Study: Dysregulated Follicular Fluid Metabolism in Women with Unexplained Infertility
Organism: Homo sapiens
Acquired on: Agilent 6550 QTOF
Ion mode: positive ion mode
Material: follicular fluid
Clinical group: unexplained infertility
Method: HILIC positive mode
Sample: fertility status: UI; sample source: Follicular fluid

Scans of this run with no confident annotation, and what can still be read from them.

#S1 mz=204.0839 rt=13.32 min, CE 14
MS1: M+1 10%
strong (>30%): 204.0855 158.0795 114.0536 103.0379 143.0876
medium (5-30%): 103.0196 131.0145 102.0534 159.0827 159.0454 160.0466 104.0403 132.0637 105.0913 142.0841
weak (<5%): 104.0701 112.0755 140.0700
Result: C8H14NO5+; most likely C8H13NO5 as [M+H]+. No structure assigned. (p = 0.78).
Peak formulas, by exact mass: 102.0534 C4H8NO2+; 103.0379 C4H7O3+; 104.0701 C4H10NO2+; 112.0755 C6H10NO+; 114.0536 C5H8NO2+; 132.0637 C5H10NO3+; 140.0700 C7H10NO2+; 142.0841 C7H12NO2+; 158.0795 C7H12NO3+; 204.0855 C8H14NO5+ (precursor)

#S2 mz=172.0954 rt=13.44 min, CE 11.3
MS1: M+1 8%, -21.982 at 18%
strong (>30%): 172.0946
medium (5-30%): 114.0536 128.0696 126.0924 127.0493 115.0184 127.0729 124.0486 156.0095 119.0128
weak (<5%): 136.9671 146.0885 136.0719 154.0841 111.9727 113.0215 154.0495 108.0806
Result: Tentative composition C8H14NO3+.

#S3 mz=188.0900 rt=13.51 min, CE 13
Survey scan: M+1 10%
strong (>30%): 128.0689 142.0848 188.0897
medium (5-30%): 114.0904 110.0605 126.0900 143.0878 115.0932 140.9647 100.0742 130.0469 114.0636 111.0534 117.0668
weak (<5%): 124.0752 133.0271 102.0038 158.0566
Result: Tentative composition C8H14NO4+. The call may need more than this one scan. (p = 0.75).
Candidates for C8H13NO4 [M+H]+, with the chance of each: 1-(2-carboxyethyl)pyrrolidine-2-carboxylic acid, O=C(O)CCN1CCCC1C(=O)O 0.31; none of these 0.69
Peak formulas, by exact mass: 100.0742 C5H10NO+; 114.0904 C6H12NO+; 124.0752 C7H10NO+; 126.0900 C7H12NO+; 128.0689 C6H10NO2+; 142.0848 C7H12NO2+; 188.0897 C8H14NO4+ (precursor)

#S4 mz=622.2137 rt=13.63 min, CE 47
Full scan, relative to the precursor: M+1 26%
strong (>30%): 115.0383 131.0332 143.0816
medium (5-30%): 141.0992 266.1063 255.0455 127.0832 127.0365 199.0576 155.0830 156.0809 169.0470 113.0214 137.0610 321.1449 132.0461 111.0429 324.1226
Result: Fragments with one fitting formula: 115.0383 C5H7O3+, 111.0429 C6H7O2+.

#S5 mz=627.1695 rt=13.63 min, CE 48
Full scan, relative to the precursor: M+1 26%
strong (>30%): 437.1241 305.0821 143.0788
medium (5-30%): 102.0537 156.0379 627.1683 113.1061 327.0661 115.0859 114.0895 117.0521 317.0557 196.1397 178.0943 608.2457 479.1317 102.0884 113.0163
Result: Fragments with one fitting formula: 113.1061 C6H13N2+, 102.0537 C4H8NO2+.

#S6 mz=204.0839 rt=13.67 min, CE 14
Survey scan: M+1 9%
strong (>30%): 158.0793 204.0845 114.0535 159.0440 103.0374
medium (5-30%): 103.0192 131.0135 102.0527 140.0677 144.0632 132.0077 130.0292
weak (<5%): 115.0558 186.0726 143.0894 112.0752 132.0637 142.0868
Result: C8H14NO5+; most likely C8H13NO5 as [M+H]+. No structure assigned. Likely class: Carboxylic acids and derivatives. (p = 0.80).
Peak formulas, by exact mass: 103.0374 C4H7O3+; 114.0535 C5H8NO2+; 144.0632 C6H10NO3+; 158.0793 C7H12NO3+; 204.0845 C8H14NO5+ (precursor)

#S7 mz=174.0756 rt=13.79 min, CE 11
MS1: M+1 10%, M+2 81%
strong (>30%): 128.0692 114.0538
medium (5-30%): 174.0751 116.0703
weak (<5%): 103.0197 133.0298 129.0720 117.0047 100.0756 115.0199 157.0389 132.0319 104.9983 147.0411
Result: Precursor loses CH2O2 to 128.0692, C2H4O2 to 114.0538. Fragments with one fitting formula: 128.0692 C6H10NO2+, 114.0538 C5H8NO2+.

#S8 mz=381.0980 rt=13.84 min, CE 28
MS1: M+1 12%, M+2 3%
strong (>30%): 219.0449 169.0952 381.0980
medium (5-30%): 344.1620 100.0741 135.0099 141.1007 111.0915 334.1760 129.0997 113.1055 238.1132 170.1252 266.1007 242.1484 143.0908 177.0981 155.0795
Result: Tentative composition C12H22NaO12+. This scan alone may not settle the call. Much of the strong signal is not assigned to this ion.

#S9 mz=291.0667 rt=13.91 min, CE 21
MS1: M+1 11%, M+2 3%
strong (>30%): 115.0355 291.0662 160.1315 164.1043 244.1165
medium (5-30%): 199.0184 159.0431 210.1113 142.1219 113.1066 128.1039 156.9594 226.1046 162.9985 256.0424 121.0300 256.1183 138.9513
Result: Precursor loses C6H8O6 to 115.0355.

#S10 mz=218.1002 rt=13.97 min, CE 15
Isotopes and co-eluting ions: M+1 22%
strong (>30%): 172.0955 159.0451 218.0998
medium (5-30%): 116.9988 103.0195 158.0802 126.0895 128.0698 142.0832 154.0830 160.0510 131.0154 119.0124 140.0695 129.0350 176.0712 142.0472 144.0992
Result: C9H16NO5+; most likely C9H15NO5 as [M+H]+. No structure assigned.

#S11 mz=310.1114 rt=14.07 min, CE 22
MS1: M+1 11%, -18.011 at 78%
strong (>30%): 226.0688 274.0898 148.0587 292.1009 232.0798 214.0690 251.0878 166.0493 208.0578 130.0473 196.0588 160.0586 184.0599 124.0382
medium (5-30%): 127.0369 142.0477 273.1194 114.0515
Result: C11H20NO9+; most likely C11H19NO9 as [M+H]+. No structure assigned. Likely class: Carboxylic acids and derivatives. (p = 0.88).
Peak formulas, by exact mass: 124.0382 C6H6NO2+; 127.0369 C6H7O3+; 142.0477 C6H8NO3+; 148.0587 C5H10NO4+; 160.0586 C6H10NO4+; 196.0588 C9H10NO4+; 208.0578 C10H10NO4+; 214.0690 C9H12NO5+; 226.0688 C10H12NO5+; 232.0798 C9H14NO6+; 274.0898 C11H16NO7+

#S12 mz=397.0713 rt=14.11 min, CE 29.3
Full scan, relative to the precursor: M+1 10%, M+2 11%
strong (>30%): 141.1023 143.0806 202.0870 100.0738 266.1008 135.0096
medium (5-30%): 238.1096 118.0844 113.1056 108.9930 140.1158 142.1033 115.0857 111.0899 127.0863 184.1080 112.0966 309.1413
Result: Fragments with one fitting formula: 115.0857 C5H11N2O+.

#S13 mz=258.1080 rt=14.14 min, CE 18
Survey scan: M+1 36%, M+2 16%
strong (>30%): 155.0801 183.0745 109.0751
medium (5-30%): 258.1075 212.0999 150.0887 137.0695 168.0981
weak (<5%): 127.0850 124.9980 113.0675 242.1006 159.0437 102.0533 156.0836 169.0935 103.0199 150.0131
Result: Fragments with one fitting formula: 155.0801 C7H11N2O2+, 137.0695 C7H9N2O+, 109.0751 C6H9N2+.

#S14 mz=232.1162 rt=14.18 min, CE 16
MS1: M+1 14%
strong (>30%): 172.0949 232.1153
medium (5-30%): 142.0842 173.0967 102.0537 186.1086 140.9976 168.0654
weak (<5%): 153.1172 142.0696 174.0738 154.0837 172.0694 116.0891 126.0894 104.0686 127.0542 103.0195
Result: Tentative composition C10H18NO5+. The call may need more than this one scan. (p = 0.83).
Peak formulas, by exact mass: 102.0537 C4H8NO2+; 142.0842 C7H12NO2+; 172.0949 C8H14NO3+; 232.1153 C10H18NO5+ (precursor)

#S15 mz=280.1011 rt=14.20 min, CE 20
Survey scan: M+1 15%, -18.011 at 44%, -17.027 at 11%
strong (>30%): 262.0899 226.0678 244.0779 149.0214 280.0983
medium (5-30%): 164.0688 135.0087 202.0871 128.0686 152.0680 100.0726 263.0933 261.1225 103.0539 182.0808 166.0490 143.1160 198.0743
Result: C10H18NO8+; most likely C10H17NO8 as [M+H]+. No structure assigned. This scan alone may not settle the call. (p = 0.91).
Peak formulas, by exact mass: 103.0539 C8H7+; 128.0686 C6H10NO2+; 149.0214 C8H5O3+; 164.0688 C9H10NO2+; 166.0490 C8H8NO3+; 198.0743 C9H12NO4+; 226.0678 C10H12NO5+; 262.0899 C10H16NO7+; 280.0983 C10H18NO8+ (precursor)

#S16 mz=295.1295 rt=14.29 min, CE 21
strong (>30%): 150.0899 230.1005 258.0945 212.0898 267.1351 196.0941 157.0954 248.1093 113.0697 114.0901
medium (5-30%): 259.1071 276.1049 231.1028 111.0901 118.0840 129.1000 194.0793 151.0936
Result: Precursor loses CO to 267.1351, 2 H2O to 259.1071. Fragments with one fitting formula: 157.0954 C7H13N2O2+, 150.0899 C9H12NO+, 114.0901 C6H12NO+, 113.0697 C5H9N2O+, 111.0901 C6H11N2+.

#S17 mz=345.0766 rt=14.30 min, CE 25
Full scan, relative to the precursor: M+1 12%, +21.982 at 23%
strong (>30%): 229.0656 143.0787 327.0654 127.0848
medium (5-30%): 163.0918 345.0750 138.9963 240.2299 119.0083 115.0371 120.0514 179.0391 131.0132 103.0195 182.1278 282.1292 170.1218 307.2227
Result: Tentative composition C12H18NaO10+. The call may need more than this one scan.

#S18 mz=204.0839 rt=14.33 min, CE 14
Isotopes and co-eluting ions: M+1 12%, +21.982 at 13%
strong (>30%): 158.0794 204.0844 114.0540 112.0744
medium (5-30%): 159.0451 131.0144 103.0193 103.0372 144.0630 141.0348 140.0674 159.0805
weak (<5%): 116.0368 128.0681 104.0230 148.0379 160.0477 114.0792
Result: C8H14NO5+; most likely C8H13NO5 as [M+H]+. No structure assigned. Likely class: Carboxylic acids and derivatives. (p = 0.80).
Peak formulas, by exact mass: 103.0372 C4H7O3+; 112.0744 C6H10NO+; 114.0540 C5H8NO2+; 158.0794 C7H12NO3+; 204.0844 C8H14NO5+ (precursor)

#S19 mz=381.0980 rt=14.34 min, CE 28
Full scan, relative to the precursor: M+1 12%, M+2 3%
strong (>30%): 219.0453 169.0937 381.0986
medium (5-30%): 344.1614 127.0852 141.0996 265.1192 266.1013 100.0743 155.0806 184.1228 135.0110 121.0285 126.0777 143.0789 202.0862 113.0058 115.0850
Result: Precursor loses C6H10O5 to 219.0453. Fragments with one fitting formula: 127.0852 C6H11N2O+, 115.0850 C5H11N2O+, 100.0743 C5H10NO+.

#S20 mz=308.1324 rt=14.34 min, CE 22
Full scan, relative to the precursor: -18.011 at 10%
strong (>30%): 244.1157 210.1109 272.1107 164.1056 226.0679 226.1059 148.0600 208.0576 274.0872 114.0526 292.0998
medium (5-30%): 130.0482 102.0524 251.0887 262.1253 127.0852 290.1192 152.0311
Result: C12H22NO8+; most likely C12H21NO8 as [M+H]+. No structure assigned. (p = 0.81).
Peak formulas, by exact mass: 130.0482 C5H8NO3+; 164.1056 C10H14NO+; 208.0576 C10H10NO4+; 210.1109 C11H16NO3+; 226.0679 C10H12NO5+; 226.1059 C11H16NO4+; 244.1157 C11H18NO5+; 262.1253 C11H20NO6+; 272.1107 C12H18NO6+; 292.0998 C11H18NO8+

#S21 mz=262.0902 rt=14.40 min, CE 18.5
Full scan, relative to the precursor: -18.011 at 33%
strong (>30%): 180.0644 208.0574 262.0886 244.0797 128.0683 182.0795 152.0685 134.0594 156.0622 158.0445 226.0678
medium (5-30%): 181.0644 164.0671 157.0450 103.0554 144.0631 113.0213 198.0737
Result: Tentative composition C10H16NO7+. (p = 0.84).
Peak formulas, by exact mass: 113.0213 C5H5O3+; 128.0683 C6H10NO2+; 134.0594 C8H8NO+; 144.0631 C6H10NO3+; 152.0685 C8H10NO2+; 180.0644 C9H10NO3+; 182.0795 C9H12NO3+; 198.0737 C9H12NO4+; 208.0574 C10H10NO4+; 226.0678 C10H12NO5+; 244.0797 C10H14NO6+; 262.0886 C10H16NO7+ (precursor)

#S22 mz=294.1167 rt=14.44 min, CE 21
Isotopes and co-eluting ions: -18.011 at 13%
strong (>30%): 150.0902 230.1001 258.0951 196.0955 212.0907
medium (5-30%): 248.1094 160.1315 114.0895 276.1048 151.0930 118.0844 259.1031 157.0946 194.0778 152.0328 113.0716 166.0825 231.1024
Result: C11H20NO8+; most likely C11H19NO8 as [M+H]+. No structure assigned. Likely class: Carboxylic acids and derivatives. (p = 0.86).
Candidates for C11H19NO8 [M+H]+, with the chance of each: CC(C)C(NC(=O)C1OC(O)C(O)C(O)C1O)C(=O)O (in silico) 0.17; CC(C)C(NC(=O)C(O)C(O)C(O)C(O)C=O)C(=O)O (in silico) 0.03; none of these 0.80
Peak formulas, by exact mass: 114.0895 C6H12NO+; 118.0844 C5H12NO2+; 150.0902 C9H12NO+; 152.0328 C7H6NO3+; 160.1315 C8H18NO2+; 196.0955 C10H14NO3+; 230.1001 C10H16NO5+; 248.1094 C10H18NO6+; 258.0951 C11H16NO6+; 259.1031 C11H17NO6+•; 276.1048 C11H18NO7+

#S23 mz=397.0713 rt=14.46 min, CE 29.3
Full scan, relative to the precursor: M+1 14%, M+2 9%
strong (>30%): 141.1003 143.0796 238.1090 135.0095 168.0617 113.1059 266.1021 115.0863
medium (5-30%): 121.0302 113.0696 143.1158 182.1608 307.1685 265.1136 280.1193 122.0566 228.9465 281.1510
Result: Fragments with one fitting formula: 113.1059 C6H13N2+, 113.0696 C5H9N2O+.

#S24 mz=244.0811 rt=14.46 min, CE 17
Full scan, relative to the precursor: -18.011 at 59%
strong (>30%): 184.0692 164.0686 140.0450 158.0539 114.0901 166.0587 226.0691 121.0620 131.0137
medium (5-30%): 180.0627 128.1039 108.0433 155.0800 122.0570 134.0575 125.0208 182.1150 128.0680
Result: Precursor loses H2O to 226.0691. Fragments with one fitting formula: 114.0901 C6H12NO+, 108.0433 C6H6NO+.

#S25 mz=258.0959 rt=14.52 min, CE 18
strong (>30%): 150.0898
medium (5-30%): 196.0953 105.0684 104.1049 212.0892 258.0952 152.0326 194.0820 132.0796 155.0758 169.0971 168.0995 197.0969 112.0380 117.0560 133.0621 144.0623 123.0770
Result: Precursor loses CH2O2 to 212.0892. Fragments with one fitting formula: 150.0898 C9H12NO+, 112.0380 C5H6NO2+. Ranked ion formulas (unconfirmed): C11H16NO6+ 0.40.
